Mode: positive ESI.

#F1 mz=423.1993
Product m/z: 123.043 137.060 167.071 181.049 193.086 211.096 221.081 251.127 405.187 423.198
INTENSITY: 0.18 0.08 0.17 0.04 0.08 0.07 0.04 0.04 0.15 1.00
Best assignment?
By mass alone: 167.071 C9H11O3+, 137.060 C8H9O2+. Elutes at 3.2 min.

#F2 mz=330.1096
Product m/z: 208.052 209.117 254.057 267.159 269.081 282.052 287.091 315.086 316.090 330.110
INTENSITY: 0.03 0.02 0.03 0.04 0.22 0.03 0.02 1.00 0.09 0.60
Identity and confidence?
Reads as metal adduct ion. Elutes at 3.2 min.

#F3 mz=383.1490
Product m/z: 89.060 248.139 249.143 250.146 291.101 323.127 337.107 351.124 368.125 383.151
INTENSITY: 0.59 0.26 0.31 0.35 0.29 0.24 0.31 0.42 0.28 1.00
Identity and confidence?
Mass differences fit CH4O to 351.124, C2H6O to 337.107. By mass alone: 89.060 C4H9O2+. Commonly read as 89.060 (polyethylene glycol unit), though other structures fit. Elutes at 3.2 min.

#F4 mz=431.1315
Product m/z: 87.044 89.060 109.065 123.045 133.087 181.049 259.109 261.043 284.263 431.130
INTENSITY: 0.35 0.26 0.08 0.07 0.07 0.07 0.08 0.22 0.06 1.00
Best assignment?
By mass alone: 133.087 C6H13O3+, 123.045 C7H7O2+, 109.065 C7H9O+, 89.060 C4H9O2+, 87.044 C4H7O2+. Commonly read as 133.087 (polyethylene glycol unit), 89.060 (polyethylene glycol unit), though other structures fit. Elutes at 3.2 min.

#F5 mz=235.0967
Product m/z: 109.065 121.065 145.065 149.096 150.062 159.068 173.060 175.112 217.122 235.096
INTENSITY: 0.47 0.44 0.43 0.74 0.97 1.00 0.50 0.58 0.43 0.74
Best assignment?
Mass differences fit C3H2O3 to 149.096. Ion formula C13H15O4+; adduct and structure open. Elutes at 3.2 min.

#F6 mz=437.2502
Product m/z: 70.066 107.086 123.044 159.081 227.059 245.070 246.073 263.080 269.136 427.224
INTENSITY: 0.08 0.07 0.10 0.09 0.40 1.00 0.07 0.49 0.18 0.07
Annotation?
By mass alone: 123.044 C7H7O2+, 107.086 C8H11+, 70.066 C4H8N+. Elutes at 3.2 min.

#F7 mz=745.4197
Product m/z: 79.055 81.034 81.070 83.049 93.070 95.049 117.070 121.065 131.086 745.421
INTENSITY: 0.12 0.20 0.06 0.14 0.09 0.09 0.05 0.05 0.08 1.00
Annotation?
[M+Na]+ of C32H66O17, probably HO-PEG16-OH, OCCOCCOCCOCCOCCOCCOCCOCCOCCOCCOCCOCCOCCOCCOCCOCCO. Class: Organooxygen compounds. This ion alone may not settle the call. Elutes at 3.2 min.

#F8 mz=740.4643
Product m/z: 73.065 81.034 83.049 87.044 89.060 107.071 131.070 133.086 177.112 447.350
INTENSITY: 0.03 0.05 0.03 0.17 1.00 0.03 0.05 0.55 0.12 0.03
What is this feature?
[M+NH4]+ of C32H66O17, probably HO-PEG16-OH, OCCOCCOCCOCCOCCOCCOCCOCCOCCOCCOCCOCCOCCOCCOCCOCCO. Class: Organooxygen compounds. Elutes at 3.2 min.
Chance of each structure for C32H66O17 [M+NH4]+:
- HO-PEG16-OH, OCCOCCOCCOCCOCCOCCOCCOCCOCCOCCOCCOCCOCCOCCOCCOCCO: 83%
- not listed: 17%

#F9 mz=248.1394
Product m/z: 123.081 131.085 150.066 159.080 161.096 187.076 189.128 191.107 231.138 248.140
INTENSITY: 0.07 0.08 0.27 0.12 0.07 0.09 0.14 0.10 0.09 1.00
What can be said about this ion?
[M+H]+ of C13H17N3O2; best candidate, uncertain: 3,N4-4-Oxo-(2E)-nonenal-cytosine, CCCCCC(=O)Cc1cnc2cc[nH]c(=O)n12. Elutes at 3.2 min.
Chance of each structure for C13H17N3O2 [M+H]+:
- 3,N4-4-Oxo-(2E)-nonenal-cytosine, CCCCCC(=O)Cc1cnc2cc[nH]c(=O)n12: 52%
- 2-ethyl-N-(2-oxo-1,3-dihydrobenzimidazol-5-yl)butanamide, CCC(CC)C(=O)Nc1ccc2[nH]c(=O)[nH]c2c1: 4%
- not listed: 44%

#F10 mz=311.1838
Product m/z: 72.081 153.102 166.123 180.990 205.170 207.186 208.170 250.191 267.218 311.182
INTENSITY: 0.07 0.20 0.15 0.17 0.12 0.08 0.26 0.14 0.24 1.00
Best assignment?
By mass alone: 166.123 C10H16NO+, 153.102 C8H13N2O+, 72.081 C4H10N+. Elutes at 3.2 min.

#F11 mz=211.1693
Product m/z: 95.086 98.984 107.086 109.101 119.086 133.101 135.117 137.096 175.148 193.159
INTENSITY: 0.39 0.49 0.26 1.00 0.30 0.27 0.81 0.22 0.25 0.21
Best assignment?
Mass differences fit H2O to 193.159, 2 H2O to 175.148. C13H23O2+; most likely C13H22O2 as [M+H]+. No structure assigned. Elutes at 3.2 min.

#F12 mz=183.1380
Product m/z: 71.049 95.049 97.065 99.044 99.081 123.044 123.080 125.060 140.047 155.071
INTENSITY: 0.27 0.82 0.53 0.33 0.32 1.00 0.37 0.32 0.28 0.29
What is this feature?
C11H19O2+; most likely C11H18O2 as [M+H]+. No structure assigned. Elutes at 3.2 min.

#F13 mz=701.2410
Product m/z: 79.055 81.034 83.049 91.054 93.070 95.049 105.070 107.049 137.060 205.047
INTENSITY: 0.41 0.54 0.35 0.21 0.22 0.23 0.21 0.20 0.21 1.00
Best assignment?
Candidate ion formulas, none certain: C28H46O18P+ 0.57; C33H42NaO15+ 0.19. The first would be C28H45O18P as [M+H]+. If C28H46O18P+: fragment formulas: 205.047 C4H14O7P+, 95.049 C6H7O+, 93.070 C7H9+, 83.049 C5H7O+, 81.034 C5H5O+, 79.055 C6H7+. Elutes at 3.2 min.

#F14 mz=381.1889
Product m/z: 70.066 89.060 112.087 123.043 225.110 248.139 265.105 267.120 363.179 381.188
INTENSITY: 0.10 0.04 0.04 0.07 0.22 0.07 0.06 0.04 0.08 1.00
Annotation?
Mass differences fit H2O to 363.179. By mass alone: 112.087 C5H10N3+, 89.060 C4H9O2+, 70.066 C4H8N+. Commonly read as 89.060 (polyethylene glycol unit), 70.066 (proline immonium), though other structures fit. Elutes at 3.3 min.

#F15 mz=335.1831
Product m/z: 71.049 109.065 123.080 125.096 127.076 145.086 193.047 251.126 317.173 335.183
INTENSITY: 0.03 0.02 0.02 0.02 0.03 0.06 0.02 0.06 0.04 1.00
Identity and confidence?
Mass differences fit H2O to 317.173. C17H28NaO5+; most likely C17H28O5 as [M+Na]+. No structure assigned. This scan alone may not settle the call. Elutes at 3.3 min.

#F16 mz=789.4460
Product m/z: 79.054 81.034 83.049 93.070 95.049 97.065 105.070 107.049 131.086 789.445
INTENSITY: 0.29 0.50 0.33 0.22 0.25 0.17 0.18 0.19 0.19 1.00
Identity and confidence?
[M+Na]+ of C34H70O18; best candidate, uncertain: HO-PEG17-OH, OCCOCCOCCOCCOCCOCCOCCOCCOCCOCCOCCOCCOCCOCCOCCOCCOCCO. This ion alone may not settle the call. Elutes at 3.3 min.

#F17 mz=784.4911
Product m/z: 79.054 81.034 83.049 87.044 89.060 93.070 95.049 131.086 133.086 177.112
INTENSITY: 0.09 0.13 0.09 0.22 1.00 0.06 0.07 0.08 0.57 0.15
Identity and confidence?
[M+NH4]+ of C34H70O18, probably HO-PEG17-OH, OCCOCCOCCOCCOCCOCCOCCOCCOCCOCCOCCOCCOCCOCCOCCOCCOCCO. This scan alone may not settle the call. Elutes at 3.3 min.
Chance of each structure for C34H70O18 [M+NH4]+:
- HO-PEG17-OH, OCCOCCOCCOCCOCCOCCOCCOCCOCCOCCOCCOCCOCCOCCOCCOCCOCCO: 73%
- not listed: 27%

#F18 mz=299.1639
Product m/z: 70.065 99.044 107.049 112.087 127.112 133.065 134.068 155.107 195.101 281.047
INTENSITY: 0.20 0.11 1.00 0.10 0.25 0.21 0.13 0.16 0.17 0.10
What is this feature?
By mass alone: 155.107 C9H15O2+, 127.112 C8H15O+, 112.087 C5H10N3+, 107.049 C7H7O+, 99.044 C5H7O2+, 70.065 C4H8N+. Commonly read as 70.065 (proline immonium), though other structures fit. Elutes at 3.3 min.

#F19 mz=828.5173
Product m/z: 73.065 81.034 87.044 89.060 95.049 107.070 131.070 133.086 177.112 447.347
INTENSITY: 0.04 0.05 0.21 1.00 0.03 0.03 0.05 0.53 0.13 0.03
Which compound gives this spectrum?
Fragment formulas: 177.112 C8H17O4+, 133.086 C6H13O3+, 131.070 C6H11O3+, 89.060 C4H9O2+, 87.044 C4H7O2+, 81.034 C5H5O+. [M+NH4]+ of C36H74O19; best candidate, uncertain: OCCOCCOCCOCCOCCOCCOCCOCCOCCOCCOCCOCCOCCOCCOCCOCCOCCOCCO. Elutes at 3.3 min.
Chance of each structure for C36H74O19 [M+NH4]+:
- OCCOCCOCCOCCOCCOCCOCCOCCOCCOCCOCCOCCOCCOCCOCCOCCOCCOCCO: 70%
- not listed: 30%

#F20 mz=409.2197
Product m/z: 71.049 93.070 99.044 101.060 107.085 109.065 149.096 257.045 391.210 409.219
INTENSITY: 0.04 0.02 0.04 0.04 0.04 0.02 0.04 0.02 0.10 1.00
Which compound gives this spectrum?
Mass differences fit H2O to 391.210. By mass alone: 109.065 C7H9O+, 107.085 C8H11+, 101.060 C5H9O2+, 99.044 C5H7O2+, 93.070 C7H9+, 71.049 C4H7O+. Elutes at 3.4 min.

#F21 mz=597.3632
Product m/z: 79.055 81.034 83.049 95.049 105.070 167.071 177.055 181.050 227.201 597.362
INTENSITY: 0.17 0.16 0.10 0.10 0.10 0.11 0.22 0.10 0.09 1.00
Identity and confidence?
Fragment formulas: 181.050 C9H9O4+, 177.055 C10H9O3+, 167.071 C9H11O3+, 83.049 C5H7O+, 81.034 C5H5O+, 79.055 C6H7+. Best ion formula, uncertain: C32H53O10+. Elutes at 3.4 min.

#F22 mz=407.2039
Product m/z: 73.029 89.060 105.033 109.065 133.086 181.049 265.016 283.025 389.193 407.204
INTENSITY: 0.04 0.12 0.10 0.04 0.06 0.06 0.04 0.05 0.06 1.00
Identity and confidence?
Mass differences fit H2O to 389.193. C20H32NaO7+; most likely C20H32O7 as [M+Na]+. No structure assigned. Elutes at 3.4 min.

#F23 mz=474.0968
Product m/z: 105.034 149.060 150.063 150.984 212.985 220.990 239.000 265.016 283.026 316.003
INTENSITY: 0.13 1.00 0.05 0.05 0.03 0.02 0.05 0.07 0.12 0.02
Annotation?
Candidate ion formulas, none certain: C21H20N3O8S+ 0.11. Elutes at 3.4 min.

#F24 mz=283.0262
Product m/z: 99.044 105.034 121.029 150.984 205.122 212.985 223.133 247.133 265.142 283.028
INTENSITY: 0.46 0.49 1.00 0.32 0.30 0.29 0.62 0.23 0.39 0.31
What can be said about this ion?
Mass differences fit C5H8O4 to 150.984. By mass alone: 99.044 C5H7O2+. Elutes at 3.5 min.

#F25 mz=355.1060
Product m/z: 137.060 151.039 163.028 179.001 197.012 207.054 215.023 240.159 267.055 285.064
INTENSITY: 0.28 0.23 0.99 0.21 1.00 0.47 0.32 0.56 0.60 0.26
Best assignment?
Reads as metal adduct ion. This scan alone may not settle the call. Elutes at 3.5 min.

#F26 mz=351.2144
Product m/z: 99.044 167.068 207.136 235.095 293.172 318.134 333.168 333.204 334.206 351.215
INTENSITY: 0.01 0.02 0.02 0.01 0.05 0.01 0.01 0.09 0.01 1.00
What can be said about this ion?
Mass differences fit H2O to 333.204. C18H32NaO5+; most likely C18H32O5 as [M+Na]+. No structure assigned. This scan alone may not settle the call. Elutes at 3.5 min.

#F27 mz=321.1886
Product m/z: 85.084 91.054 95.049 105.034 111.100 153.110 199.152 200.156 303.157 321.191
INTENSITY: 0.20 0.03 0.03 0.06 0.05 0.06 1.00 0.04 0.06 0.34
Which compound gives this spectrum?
Candidate ion formulas, none certain: C19H29O2S+ 0.17. Elutes at 3.5 min.

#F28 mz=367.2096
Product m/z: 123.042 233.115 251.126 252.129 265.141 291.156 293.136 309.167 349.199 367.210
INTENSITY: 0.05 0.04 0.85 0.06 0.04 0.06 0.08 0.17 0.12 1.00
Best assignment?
Mass differences fit H2O to 349.199. C18H32NaO6+; most likely C18H32O6 as [M+Na]+. No structure assigned. Elutes at 3.5 min.

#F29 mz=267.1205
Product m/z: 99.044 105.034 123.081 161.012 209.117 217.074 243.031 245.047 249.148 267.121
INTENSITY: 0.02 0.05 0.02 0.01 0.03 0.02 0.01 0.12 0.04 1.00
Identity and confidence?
Best ion formula, uncertain: C12H20NaO5+. This ion alone may not settle the call. Elutes at 3.5 min.

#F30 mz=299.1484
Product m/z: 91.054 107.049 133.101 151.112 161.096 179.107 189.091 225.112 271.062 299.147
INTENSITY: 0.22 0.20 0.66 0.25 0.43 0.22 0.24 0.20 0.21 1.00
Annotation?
By mass alone: 151.112 C10H15O+, 133.101 C10H13+, 107.049 C7H7O+, 91.054 C7H7+. Commonly read as 91.054 (benzyl or tropylium), though other structures fit. Candidate ion formulas, none certain: C15H23O6+ 0.76. The first would be C15H22O6 as [M+H]+. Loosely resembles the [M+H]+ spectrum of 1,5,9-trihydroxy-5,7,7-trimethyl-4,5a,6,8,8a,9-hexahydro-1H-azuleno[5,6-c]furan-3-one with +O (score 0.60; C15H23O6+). Elutes at 3.5 min.

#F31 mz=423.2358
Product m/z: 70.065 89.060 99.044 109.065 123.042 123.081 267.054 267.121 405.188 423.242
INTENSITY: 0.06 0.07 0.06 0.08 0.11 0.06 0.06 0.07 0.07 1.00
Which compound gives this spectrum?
By mass alone: 123.081 C8H11O+, 109.065 C7H9O+, 99.044 C5H7O2+, 89.060 C4H9O2+, 70.065 C4H8N+. Commonly read as 89.060 (polyethylene glycol unit), 70.065 (proline immonium), though other structures fit. Elutes at 3.5 min.

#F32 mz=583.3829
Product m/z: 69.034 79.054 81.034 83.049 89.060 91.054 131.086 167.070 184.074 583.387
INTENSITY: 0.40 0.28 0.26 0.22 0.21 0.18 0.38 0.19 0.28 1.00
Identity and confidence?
By mass alone: 131.086 C10H11+, 91.054 C7H7+, 89.060 C4H9O2+, 83.049 C5H7O+, 81.034 C5H5O+, 79.054 C6H7+, 69.034 C4H5O+. Commonly read as 91.054 (benzyl or tropylium), 89.060 (polyethylene glycol unit), though other structures fit. Elutes at 3.6 min.

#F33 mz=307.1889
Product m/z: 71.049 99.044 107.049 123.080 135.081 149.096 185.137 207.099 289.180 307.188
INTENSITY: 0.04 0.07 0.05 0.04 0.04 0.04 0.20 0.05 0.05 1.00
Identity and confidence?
Mass differences fit H2O to 289.180. By mass alone: 149.096 C10H13O+, 135.081 C9H11O+, 123.080 C8H11O+, 107.049 C7H7O+, 99.044 C5H7O2+, 71.049 C4H7O+. Elutes at 3.6 min.

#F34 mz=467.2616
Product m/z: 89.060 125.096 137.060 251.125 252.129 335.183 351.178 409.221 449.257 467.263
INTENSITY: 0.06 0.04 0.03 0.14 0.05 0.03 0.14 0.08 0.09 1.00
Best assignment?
By mass alone: 125.096 C8H13O+, 89.060 C4H9O2+. Commonly read as 89.060 (polyethylene glycol unit), though other structures fit. Elutes at 3.7 min.

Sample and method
Mass spectrometer: Q Exactive
This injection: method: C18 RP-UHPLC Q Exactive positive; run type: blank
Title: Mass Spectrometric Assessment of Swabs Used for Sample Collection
Keywords: Swab, metabolomics, GNPS, feces
